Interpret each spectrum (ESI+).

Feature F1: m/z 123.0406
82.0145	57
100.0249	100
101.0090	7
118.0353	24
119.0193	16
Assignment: Likely magnesium adduct ion: MgC4H7N2O+. Collision energy 27.5.

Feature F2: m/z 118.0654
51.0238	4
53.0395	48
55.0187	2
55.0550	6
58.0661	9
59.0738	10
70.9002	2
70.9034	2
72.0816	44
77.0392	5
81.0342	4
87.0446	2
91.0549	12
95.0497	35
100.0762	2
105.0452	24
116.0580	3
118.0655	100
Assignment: The ion is C8H8N+. Collision energy 27.5.

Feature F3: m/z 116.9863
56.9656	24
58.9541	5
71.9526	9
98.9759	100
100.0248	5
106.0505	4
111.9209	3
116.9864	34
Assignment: Likely inorganic or metal-containing ion. Collision energy 27.5.

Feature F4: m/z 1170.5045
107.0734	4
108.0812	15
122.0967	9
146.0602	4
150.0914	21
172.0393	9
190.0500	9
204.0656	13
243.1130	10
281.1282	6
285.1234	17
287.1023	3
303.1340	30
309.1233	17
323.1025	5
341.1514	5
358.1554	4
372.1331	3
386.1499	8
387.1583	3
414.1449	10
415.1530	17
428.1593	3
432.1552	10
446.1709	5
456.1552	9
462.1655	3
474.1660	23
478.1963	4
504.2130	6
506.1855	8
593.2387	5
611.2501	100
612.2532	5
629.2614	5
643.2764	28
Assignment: By mass alone: 150.0914 C9H12NO+, 122.0967 C8H12N+, 108.0812 C7H10N+. No confident formula. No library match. Collision energy 27.5.

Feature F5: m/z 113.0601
53.0395	39	C4H5+ (C2H4O2 lost)
55.0551	19	C4H7+ (C2H2O2 lost)
59.0501	16	C3H7O+ (C3H2O lost)
71.0500	19	C4H7O+ (C2H2O lost)
81.0342	62	C5H5O+ (CH4O lost)
85.0655	38	C5H9O+ (CO lost)
113.0601	100	C6H9O2+ precursor
Assignment: Ion C6H9O2+, likely [M+H]+ of C6H8O2; structure open. Collision energy 27.5.

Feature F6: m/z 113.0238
57.0345	7	C3H5O+ (C2O2 lost)
67.0187	4	C4H3O+ (CH2O2 lost)
67.0551	10
70.0296	5
71.0499	5
71.9411	5
72.9380	7
84.0816	4
85.0291	100	C4H5O2+ (CO lost)
89.0027	4
90.0014	11
95.0497	5
95.0862	5
99.0066	7
113.0237	80	C5H5O3+ precursor
Assignment: Ion C5H5O3+, likely [M+H]+ of C5H4O3; structure open. Collision energy 27.5.
Structure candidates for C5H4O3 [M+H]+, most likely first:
- Citraconic anhydride, CC1=CC(=O)OC1=O, p=0.04
- 2,7-dioxabicyclo[4.1.0]hept-4-en-3-one, O=C1C=CC2OC2O1, p=0.04
- 5-hydroxyfuran-2-carbaldehyde, O=Cc1ccc(O)o1, p=0.03
- none of these, p=0.89

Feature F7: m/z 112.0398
55.0186	1
56.9656	2
66.0346	1
67.0187	13	C4H3O+ (CH3NO lost)
67.0551	1
69.0343	5	C4H5O+ (HNCO lost)
70.0658	2
70.9425	1
70.9503	1
70.9586	2
79.9972	1
84.0451	32	C4H6NO+ (CO lost)
84.0816	2
88.0048	2
89.0026	10
94.0294	4	C5H4NO+ (H2O lost)
95.0133	1	C5H3O2+ (NH3 lost)
95.0245	1
95.0612	2
98.0078	5
112.0397	100	C5H6NO2+ precursor
Assignment: Tentative composition C5H6NO2+. Collision energy 27.5.
Structure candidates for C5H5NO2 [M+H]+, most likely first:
- 2,5-Dihydroxypyridine, Oc1ccc(O)nc1, p=0.10
- 2,3-Dihydroxypyridine, Oc1cccnc1O, p=0.04
- none of these, p=0.86

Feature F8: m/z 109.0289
53.0395	75	C4H5+ (C2O2 lost)
67.0551	42
79.0551	5
81.0343	100	C5H5O+ (CO lost)
81.0707	15
86.0072	5
87.0048	8
109.0289	31	C6H5O2+ precursor
Assignment: [M+H-H2O]+ of C6H6O3; best candidate, uncertain: 5-Hydroxymethyl-2-furancarboxaldehyde, O=Cc1ccc(CO)o1. Collision energy 27.5.
Structure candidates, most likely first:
- 5-Hydroxymethyl-2-furancarboxaldehyde, O=Cc1ccc(CO)o1 as [M+H-H2O]+, p=0.54
- 1,4-benzoquinone, O=C1C=CC(=O)C=C1 as [M+H]+, p=0.04
- none of these, p=0.42

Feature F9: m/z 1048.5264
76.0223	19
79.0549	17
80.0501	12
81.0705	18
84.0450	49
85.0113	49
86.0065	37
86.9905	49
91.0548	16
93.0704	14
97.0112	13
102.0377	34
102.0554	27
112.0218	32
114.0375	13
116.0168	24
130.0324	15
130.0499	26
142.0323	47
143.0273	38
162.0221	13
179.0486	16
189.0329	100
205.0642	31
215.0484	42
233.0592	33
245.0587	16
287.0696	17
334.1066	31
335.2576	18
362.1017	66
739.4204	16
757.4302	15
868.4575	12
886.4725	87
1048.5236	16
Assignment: By mass alone: 130.0499 C5H8NO3+, 102.0554 C4H8NO2+, 93.0704 C7H9+, 91.0548 C7H7+, 84.0450 C4H6NO+, 81.0705 C6H9+, 80.0501 C5H6N+, 79.0549 C6H7+. Commonly read as 91.0548 (benzyl or tropylium), 84.0450 (glutamate or glutamine fragment), though other structures fit. No confident formula. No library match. Collision energy 27.5.

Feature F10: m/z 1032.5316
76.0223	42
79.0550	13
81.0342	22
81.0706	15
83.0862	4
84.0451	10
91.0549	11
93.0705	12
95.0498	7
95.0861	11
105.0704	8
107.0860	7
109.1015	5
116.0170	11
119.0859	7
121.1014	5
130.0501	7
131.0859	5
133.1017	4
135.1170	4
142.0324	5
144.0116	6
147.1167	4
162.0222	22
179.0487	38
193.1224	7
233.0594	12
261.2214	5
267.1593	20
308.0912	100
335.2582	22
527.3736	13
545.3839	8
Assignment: By mass alone: 131.0859 C10H11+, 130.0501 C5H8NO3+, 121.1014 C9H13+, 119.0859 C9H11+, 109.1015 C8H13+, 107.0860 C8H11+, 105.0704 C8H9+, 95.0861 C7H11+, 95.0498 C6H7O+, 93.0705 C7H9+, 91.0549 C7H7+, 84.0451 C4H6NO+, 81.0706 C6H9+, 81.0342 C5H5O+, 79.0550 C6H7+. No confident formula. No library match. Collision energy 27.5.

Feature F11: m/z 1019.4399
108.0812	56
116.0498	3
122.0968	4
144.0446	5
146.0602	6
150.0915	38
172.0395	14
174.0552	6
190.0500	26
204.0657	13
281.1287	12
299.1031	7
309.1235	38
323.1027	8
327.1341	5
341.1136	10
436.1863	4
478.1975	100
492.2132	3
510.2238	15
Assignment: By mass alone: 150.0915 C9H12NO+, 108.0812 C7H10N+. No confident formula. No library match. Collision energy 27.5.

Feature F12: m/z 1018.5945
79.0549	49	C6H7+
81.0342	8	C5H5O+
81.0706	65	C6H9+
83.0499	8	C5H7O+
83.0862	12	C6H11+
85.0291	22	C4H5O2+
91.0395	10	C3H7O3+
91.0548	31	C7H7+
93.0705	50	C7H9+
95.0499	8	C6H7O+
95.0861	47	C7H11+
97.0289	12	C5H5O2+
97.1017	15	C7H13+
105.0704	19	C8H9+
107.0860	32	C8H11+
109.1016	65	C8H13+
117.0701	9	C9H9+
119.0859	22	C9H11+
121.1015	22	C9H13+
125.0963	14	C8H13O+
131.0857	14	C10H11+
133.1014	12	C10H13+
135.1171	14	C10H15+
145.1013	11	C11H13+
149.1327	9	C11H17+
173.1173	15	C9H17O3+
227.1273	8
229.1436	55	C12H21O4+
261.2216	20	C18H29O+
301.1649	21	C15H25O6+
335.2581	100	C21H35O3+
399.2380	12	C21H35O7+
477.3586	9	C29H49O5+
489.3580	28	C30H49O5+
561.3778	13
659.4517	42
Assignment: Tentative composition C51H88NO19+. Collision energy 27.5.

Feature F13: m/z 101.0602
55.0551	16	C4H7+ (CH2O2 lost)
59.0500	100	C3H7O+ (C2H2O lost)
83.0498	40	C5H7O+ (H2O lost)
101.0602	8	C5H9O2+ precursor
Assignment: The ion is C5H9O2+. Collision energy 27.5.
Structure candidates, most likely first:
- 3-hydroxyisovaleric acid, CC(C)(O)CC(=O)O as [M+H-H2O]+, p=0.30
- Acetylacetone, CC(=O)CC(C)=O as [M+H]+, p=0.07
- CCC(=O)C(C)=O as [M+H]+, p=0.04
- 5-valerolactone, O=C1CCCCO1 as [M+H]+, p=0.03
- none of these, p=0.56

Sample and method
Source given for the study: Sedum alfredii
MS platform: Q Exactive
Project: Reference metabolome of Sedum alfredii, several tissues, redundant spectra removed
